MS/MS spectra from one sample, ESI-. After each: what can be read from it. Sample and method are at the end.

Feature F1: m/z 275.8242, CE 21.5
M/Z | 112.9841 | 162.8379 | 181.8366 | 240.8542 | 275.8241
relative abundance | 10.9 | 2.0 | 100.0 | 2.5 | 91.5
Likely inorganic or metal-containing ion. A better scan would help confirm this. Estimated probability 0.78. Elutes at 32.2 min.

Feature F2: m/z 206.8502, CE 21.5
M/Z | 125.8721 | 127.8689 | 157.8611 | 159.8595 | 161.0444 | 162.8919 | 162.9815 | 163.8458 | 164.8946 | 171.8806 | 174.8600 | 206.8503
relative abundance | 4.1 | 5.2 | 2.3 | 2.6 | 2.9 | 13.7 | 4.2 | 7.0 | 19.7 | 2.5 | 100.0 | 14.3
Likely inorganic or metal-containing ion. Estimated probability 0.80. The spectrum may be mixed. Elutes at 32.2 min.

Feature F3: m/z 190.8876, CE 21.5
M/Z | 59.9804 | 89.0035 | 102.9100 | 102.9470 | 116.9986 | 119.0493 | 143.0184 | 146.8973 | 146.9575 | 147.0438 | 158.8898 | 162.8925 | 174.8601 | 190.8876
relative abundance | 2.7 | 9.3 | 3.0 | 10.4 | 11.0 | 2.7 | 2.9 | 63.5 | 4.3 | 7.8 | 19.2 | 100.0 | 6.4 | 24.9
Likely inorganic or metal-containing ion. Estimated probability 0.80. Elutes at 32.2 min.

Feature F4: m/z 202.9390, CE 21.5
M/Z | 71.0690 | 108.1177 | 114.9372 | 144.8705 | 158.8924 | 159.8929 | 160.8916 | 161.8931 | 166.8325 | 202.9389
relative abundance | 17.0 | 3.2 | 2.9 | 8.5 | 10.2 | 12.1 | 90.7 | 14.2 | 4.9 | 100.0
Likely inorganic or metal-containing ion. Estimated probability 0.80. Elutes at 32.2 min.

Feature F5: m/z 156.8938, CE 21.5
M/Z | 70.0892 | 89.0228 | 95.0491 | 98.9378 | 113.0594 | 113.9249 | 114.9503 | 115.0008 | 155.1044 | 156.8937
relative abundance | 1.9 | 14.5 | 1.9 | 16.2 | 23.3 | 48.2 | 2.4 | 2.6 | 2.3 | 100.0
Likely inorganic or metal-containing ion. Estimated probability 0.80. The spectrum may be mixed. Elutes at 32.2 min.

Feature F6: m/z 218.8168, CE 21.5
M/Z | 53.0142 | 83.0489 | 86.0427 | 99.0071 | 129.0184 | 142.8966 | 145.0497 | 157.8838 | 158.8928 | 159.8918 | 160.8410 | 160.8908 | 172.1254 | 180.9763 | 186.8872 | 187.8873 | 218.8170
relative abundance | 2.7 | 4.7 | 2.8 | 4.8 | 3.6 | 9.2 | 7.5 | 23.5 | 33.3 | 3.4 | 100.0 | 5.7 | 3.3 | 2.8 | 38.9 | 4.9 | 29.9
Likely inorganic or metal-containing ion. Estimated probability 0.80. The spectrum may be mixed. Elutes at 32.2 min.

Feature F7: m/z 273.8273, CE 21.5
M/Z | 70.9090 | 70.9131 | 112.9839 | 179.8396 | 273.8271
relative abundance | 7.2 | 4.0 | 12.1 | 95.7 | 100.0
Likely inorganic or metal-containing ion. A better scan would help confirm this. Estimated probability 0.78. Elutes at 32.2 min.

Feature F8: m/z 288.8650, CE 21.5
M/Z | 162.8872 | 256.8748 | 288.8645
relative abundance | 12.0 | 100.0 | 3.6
Likely inorganic or metal-containing ion. A better scan would help confirm this. Estimated probability 0.78. Elutes at 32.2 min.

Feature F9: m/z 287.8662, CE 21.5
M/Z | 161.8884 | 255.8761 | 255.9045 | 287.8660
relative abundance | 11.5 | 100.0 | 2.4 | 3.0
Likely inorganic or metal-containing ion. A better scan would help confirm this. Estimated probability 0.78. Elutes at 32.2 min.

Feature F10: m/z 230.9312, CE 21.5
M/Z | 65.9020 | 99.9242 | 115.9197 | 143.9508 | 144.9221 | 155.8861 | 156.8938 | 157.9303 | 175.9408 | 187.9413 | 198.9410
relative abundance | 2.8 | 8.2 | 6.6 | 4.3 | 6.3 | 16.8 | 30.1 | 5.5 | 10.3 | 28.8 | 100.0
Likely inorganic or metal-containing ion. Estimated probability 0.80. Elutes at 32.2 min.

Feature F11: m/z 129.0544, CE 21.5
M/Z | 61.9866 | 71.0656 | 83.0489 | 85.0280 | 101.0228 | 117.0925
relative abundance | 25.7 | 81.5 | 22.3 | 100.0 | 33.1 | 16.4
Precursor loses C2H4 to 101.0228. Formula: undetermined. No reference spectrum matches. The spectrum may be mixed. Elutes at 32.3 min.

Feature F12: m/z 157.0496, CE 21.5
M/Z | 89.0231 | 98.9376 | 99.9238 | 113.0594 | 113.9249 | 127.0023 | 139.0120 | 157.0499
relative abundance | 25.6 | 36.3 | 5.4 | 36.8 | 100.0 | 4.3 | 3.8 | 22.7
Likely inorganic or metal-containing ion. A better scan would help confirm this. Estimated probability 0.78. The spectrum may be mixed. Elutes at 32.3 min.

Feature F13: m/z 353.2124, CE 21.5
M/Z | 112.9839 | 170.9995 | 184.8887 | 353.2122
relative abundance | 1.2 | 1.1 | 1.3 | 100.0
The ion is C23H29O3-. A better scan would help confirm this. Elutes at 32.3 min.

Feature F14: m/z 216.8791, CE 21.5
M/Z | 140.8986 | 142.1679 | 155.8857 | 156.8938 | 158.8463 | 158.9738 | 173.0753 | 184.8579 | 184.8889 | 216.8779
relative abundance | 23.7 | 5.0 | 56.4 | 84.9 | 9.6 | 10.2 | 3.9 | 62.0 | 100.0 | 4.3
Likely inorganic or metal-containing ion. Estimated probability 0.80. Elutes at 32.3 min.

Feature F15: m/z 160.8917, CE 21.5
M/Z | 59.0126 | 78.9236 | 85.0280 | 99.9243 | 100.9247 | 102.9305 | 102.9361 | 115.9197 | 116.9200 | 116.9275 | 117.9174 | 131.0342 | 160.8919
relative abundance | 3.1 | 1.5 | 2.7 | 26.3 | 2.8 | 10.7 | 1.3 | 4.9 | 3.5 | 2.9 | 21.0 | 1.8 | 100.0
Likely inorganic or metal-containing ion. Estimated probability 0.80. The spectrum may be mixed. Elutes at 32.3 min.

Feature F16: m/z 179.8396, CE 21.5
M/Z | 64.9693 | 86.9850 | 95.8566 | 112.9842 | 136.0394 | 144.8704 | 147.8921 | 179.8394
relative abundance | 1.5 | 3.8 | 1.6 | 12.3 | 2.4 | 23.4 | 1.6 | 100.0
Likely inorganic or metal-containing ion. Estimated probability 0.80. Elutes at 32.3 min.

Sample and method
Source: Solanum lycopersicum
Acquired on: Thermo Q Exactive Plus Orbitrap
This injection: material: roots; strain: Moneymaker; method: C30 reversed phase, negative mode; treatment: control (no waterlogging); extract: isopropanol/chloroform/methanol lipid extraction
Data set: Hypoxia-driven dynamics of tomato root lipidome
